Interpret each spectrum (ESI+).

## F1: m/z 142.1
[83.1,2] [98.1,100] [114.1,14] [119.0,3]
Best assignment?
Tentative composition C6H12N3O+. This scan alone may not settle the call. tR 15.1 min. Energy setting: 35.

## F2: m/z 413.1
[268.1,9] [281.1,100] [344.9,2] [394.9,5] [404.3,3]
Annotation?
[M+H]+ of C15H20N6O8; best candidate, uncertain: N6-Threonylcarbamoyladenosine, CC(O)C(NC(=O)Nc1ncnc2c1ncn2C1OC(CO)C(O)C1O)C(=O)O. This scan alone may not settle the call. (p = 0.55). tR 15.9 min. Energy setting: 35.
Structure candidates for C15H20N6O8 [M+H]+, most likely first: N6-Threonylcarbamoyladenosine, CC(O)C(NC(=O)Nc1ncnc2c1ncn2C1OC(CO)C(O)C1O)C(=O)O 0.55; something else 0.45

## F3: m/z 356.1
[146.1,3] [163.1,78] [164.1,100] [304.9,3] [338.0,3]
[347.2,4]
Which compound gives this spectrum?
Tentative composition C16H19O9+. The selected precursor is its M+1 isotope peak. tR 17.7 min. Energy setting: 35.

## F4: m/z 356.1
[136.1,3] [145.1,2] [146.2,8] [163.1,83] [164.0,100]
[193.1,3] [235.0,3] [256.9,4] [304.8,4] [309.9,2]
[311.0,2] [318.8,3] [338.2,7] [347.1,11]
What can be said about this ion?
Tentative composition C16H19O9+. The selected precursor is its M+1 isotope peak. tR 17.7 min. Energy setting: 35.

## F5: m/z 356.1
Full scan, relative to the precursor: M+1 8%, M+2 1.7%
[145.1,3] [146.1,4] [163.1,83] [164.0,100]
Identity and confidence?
Likely Chlorogenic Acid, O=C(C=Cc1ccc(O)c(O)c1)OC1CC(O)(C(=O)O)CC(O)C1O or a close isomer (C16H18O9, [M+H]+). The selected precursor is its M+1 isotope peak. (p = 0.77). tR 17.8 min. Energy setting: 35.

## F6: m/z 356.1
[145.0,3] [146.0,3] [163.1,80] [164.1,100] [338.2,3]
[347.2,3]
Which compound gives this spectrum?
Tentative composition C16H19O9+. The selected precursor is its M+1 isotope peak. tR 17.7 min. Energy setting: 35.

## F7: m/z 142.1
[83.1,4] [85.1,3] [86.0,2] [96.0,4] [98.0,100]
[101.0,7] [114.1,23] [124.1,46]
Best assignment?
Composition C6H12N3O+; not identified further. This scan alone may not settle the call. tR 15.4 min. Energy setting: 35.

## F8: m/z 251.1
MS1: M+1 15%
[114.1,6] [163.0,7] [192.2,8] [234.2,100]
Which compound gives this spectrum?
Tentative composition C13H19N2O3+. This scan alone may not settle the call. tR 14.8 min. Energy setting: 35.

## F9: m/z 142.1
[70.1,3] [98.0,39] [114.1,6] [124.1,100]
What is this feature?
Composition C6H12N3O+; not identified further. This scan alone may not settle the call. tR 15.2 min. Energy setting: 35.

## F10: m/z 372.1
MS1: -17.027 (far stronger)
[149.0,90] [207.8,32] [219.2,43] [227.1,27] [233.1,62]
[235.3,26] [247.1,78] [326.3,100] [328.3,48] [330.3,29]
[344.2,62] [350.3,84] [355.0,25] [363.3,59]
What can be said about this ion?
Tentative composition C16H22NO9+. Another ion of the same compound would help confirm this. tR 17.8 min. Energy setting: 35.

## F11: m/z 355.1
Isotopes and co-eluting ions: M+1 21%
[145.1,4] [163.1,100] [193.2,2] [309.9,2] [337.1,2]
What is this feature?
Composition C16H19O9+; not identified further. This scan alone may not settle the call. tR 17.6 min. Energy setting: 35.

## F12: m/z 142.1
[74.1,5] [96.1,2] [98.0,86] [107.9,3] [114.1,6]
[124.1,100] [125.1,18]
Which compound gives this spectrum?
Composition C6H12N3O+; not identified further. This scan alone may not settle the call. tR 15.3 min. Energy setting: 35.

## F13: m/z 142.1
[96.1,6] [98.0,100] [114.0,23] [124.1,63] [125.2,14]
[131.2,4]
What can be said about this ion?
Composition C6H12N3O+; not identified further. This scan alone may not settle the call. tR 15.4 min. Energy setting: 35.

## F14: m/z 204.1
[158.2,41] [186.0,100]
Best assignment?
Tentative composition C8H14NO5+. This scan alone may not settle the call. tR 16.9 min. Energy setting: 35.

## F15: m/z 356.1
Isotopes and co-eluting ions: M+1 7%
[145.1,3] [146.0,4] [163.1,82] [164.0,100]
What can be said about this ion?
Tentative composition C16H19O9+. The selected precursor is its M+1 isotope peak. tR 17.8 min. Energy setting: 35.

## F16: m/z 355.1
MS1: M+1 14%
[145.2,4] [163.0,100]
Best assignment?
Composition C16H19O9+; not identified further. This scan alone may not settle the call. tR 17.8 min. Energy setting: 35.

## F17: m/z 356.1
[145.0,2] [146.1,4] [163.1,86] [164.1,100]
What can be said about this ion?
Tentative composition C16H19O9+. The selected precursor is its M+1 isotope peak. tR 17.8 min. Energy setting: 35.

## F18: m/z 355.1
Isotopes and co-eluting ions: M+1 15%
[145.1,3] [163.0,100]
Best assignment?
Composition C16H19O9+; not identified further. This scan alone may not settle the call. tR 17.7 min. Energy setting: 35.

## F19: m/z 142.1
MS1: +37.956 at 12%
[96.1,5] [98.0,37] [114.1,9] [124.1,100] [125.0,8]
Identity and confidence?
Composition C6H12N3O+; not identified further. This scan alone may not settle the call. tR 15.3 min. Energy setting: 35.

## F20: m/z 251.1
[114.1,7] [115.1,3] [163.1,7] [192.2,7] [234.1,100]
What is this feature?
Tentative composition C13H19N2O3+. This scan alone may not settle the call. tR 14.9 min. Energy setting: 35.

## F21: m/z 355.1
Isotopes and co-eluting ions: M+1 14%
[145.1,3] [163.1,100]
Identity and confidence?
Composition C16H19O9+; not identified further. This scan alone may not settle the call. tR 17.7 min. Energy setting: 35.

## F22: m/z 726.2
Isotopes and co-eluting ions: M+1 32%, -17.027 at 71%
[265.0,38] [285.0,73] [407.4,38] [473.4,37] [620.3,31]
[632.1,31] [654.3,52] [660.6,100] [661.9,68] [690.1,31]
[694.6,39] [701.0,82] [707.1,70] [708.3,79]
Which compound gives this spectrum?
Composition C32H40NO18+; not identified further. Another ion of the same compound would help confirm this. tR 17.8 min. Energy setting: 35.

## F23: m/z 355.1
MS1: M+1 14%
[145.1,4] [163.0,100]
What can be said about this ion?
Composition C16H19O9+; not identified further. This scan alone may not settle the call. tR 17.6 min. Energy setting: 35.

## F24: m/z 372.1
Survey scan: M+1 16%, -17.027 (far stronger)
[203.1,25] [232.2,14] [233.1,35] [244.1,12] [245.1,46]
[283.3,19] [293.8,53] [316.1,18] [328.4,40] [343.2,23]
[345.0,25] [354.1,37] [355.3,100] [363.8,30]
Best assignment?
Composition C16H22NO9+; not identified further. Another ion of the same compound would help confirm this. tR 17.8 min. Energy setting: 35.

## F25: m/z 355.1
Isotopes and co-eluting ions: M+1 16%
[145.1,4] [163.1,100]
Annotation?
Composition C16H19O9+; not identified further. This scan alone may not settle the call. tR 17.7 min. Energy setting: 35.

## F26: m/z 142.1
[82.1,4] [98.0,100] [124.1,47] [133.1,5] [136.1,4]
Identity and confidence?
Tentative composition C6H12N3O+. This scan alone may not settle the call. tR 14.8 min. Energy setting: 35.

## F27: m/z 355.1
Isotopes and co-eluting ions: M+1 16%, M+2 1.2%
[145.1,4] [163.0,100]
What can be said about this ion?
Composition C16H19O9+; not identified further. This scan alone may not settle the call. tR 17.8 min. Energy setting: 35.

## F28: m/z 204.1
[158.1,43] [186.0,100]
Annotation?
Tentative composition C8H14NO5+. This scan alone may not settle the call. tR 16.8 min. Energy setting: 35.

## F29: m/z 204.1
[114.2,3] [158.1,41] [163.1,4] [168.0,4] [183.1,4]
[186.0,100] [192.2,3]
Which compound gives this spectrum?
Tentative composition C8H14NO5+. This scan alone may not settle the call. tR 16.8 min. Energy setting: 35.

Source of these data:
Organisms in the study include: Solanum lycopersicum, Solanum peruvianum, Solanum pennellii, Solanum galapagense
Instrument: LTQ-FT (Thermo Fisher Scientific)
Sample: organism: Solanum habrochaites; tissue: fruit; cultivar: LA1777
Project: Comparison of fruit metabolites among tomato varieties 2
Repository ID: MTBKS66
